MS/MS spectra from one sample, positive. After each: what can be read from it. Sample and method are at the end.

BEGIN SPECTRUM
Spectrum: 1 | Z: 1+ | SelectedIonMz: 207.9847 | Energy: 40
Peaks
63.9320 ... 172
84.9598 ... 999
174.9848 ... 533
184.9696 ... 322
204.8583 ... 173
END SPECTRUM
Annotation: Likely inorganic or metal-containing ion. A better scan would help confirm this. Confidence 0.78. RT 32 s.

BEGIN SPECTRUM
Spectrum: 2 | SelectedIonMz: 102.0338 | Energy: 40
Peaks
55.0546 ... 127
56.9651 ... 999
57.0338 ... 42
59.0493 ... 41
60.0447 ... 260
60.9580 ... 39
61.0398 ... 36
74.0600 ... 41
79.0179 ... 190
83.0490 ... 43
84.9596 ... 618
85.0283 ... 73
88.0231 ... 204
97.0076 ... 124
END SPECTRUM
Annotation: No formula scored well. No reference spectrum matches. The spectrum may be mixed. RT 33 s.

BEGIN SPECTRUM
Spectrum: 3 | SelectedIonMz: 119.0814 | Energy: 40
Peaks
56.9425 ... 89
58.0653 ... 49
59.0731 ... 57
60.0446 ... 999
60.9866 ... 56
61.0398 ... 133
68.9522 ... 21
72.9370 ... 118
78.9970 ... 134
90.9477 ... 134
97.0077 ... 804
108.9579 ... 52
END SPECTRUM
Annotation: Composition C4H11N2O2+; not identified further. The spectrum may be mixed. RT 33 s.

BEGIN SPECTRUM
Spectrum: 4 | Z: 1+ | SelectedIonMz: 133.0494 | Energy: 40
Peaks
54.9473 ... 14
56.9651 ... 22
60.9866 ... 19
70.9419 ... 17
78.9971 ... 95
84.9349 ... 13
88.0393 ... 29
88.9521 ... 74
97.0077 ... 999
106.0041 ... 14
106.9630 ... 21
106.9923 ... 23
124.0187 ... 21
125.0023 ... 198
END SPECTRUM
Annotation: Ion formula probably C5H9O4+. A better scan would help confirm this. Some main peaks are unassigned, so the spectrum may be mixed. The spectrum may be mixed. RT 34 s.

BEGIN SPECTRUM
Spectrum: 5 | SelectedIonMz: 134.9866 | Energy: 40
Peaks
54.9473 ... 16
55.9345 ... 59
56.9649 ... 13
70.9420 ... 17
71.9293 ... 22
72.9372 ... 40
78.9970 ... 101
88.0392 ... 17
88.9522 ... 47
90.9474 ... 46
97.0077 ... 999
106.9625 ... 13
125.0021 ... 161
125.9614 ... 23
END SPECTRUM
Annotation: Likely inorganic or metal-containing ion. A better scan would help confirm this. Confidence 0.78. RT 34 s.

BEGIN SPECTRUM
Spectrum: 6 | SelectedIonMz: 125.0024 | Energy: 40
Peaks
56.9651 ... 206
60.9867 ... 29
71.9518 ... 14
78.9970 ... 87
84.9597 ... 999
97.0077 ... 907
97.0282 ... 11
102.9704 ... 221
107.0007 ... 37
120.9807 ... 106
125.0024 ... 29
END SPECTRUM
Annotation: Likely inorganic or metal-containing ion. Confidence 0.80. RT 35 s.

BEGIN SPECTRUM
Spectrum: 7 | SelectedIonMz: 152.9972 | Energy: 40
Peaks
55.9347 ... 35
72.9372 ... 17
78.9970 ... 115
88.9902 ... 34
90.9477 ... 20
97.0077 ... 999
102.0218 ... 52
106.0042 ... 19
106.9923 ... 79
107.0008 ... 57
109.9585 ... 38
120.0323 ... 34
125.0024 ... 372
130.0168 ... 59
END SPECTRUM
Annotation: Likely metal adduct ion. A better scan would help confirm this. Confidence 0.75. RT 35 s.

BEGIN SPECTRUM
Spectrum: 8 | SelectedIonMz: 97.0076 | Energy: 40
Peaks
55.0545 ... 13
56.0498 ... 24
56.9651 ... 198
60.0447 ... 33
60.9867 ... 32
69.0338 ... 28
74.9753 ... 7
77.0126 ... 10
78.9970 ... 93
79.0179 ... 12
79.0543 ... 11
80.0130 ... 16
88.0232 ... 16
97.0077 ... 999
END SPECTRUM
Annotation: Precursor loses H2O to 78.9970. No formula scored well. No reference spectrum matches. The spectrum may be mixed. RT 35 s.

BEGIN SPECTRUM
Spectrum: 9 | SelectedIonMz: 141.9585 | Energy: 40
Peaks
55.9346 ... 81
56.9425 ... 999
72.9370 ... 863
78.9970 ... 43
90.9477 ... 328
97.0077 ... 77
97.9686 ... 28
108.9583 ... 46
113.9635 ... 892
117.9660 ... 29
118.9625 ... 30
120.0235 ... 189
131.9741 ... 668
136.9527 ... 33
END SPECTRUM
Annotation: Likely inorganic or metal-containing ion. Confidence 0.80. RT 35 s.

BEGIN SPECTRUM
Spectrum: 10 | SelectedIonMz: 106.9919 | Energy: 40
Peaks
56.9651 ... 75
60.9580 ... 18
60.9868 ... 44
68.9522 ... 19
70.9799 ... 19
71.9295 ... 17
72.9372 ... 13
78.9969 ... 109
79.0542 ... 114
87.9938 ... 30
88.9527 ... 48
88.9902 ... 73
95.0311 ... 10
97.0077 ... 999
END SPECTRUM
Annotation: Probably not a sample metabolite as such: aluminium adduct ion, AlCH4O4+. Confidence 0.80. RT 35 s.

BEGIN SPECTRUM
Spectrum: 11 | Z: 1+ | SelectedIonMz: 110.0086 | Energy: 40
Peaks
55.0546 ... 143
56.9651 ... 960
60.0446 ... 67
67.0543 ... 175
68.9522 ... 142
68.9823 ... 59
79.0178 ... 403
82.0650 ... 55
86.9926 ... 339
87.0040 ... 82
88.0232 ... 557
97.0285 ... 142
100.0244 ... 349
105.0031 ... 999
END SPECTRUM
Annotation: Probably not a sample metabolite as such: magnesium adduct ion, MgC3H4NO2+. Confidence 0.71. RT 36 s.

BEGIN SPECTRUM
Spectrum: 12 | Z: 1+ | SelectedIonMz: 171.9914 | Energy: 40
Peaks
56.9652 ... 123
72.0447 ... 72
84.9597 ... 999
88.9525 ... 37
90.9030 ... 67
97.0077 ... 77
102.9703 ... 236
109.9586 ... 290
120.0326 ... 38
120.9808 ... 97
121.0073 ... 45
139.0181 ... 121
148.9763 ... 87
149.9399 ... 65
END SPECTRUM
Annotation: Likely inorganic or metal-containing ion. Confidence 0.80. RT 37 s.

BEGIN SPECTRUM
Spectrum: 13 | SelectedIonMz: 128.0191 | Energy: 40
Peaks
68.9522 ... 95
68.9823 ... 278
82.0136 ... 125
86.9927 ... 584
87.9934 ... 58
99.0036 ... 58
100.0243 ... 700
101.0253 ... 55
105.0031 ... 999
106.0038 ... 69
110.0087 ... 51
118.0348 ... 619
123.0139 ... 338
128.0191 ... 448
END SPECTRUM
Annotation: Probably not a sample metabolite as such: magnesium adduct ion, MgC3H6NO3+. Confidence 0.73. RT 37 s.

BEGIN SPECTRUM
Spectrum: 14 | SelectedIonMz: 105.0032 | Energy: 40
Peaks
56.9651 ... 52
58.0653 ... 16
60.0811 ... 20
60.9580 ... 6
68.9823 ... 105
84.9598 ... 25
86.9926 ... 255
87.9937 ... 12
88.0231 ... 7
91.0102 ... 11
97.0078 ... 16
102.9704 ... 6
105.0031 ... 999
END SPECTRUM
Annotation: Precursor loses H2O to 86.9926, 2 H2O to 68.9823. No formula scored well. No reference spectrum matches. RT 37 s.

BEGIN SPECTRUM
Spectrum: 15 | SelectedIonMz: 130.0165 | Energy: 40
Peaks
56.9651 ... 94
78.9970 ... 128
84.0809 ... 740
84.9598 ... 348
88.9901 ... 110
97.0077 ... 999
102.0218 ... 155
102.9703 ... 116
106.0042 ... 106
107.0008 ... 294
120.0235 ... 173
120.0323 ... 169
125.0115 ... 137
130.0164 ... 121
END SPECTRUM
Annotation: Precursor loses C2H7N to 84.9598. No formula scored well. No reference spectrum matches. The spectrum may be mixed. RT 37 s.

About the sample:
Species: Canis lupus familiaris
Acquired on: Thermo Q Exactive Orbitrap
Material: serum
Run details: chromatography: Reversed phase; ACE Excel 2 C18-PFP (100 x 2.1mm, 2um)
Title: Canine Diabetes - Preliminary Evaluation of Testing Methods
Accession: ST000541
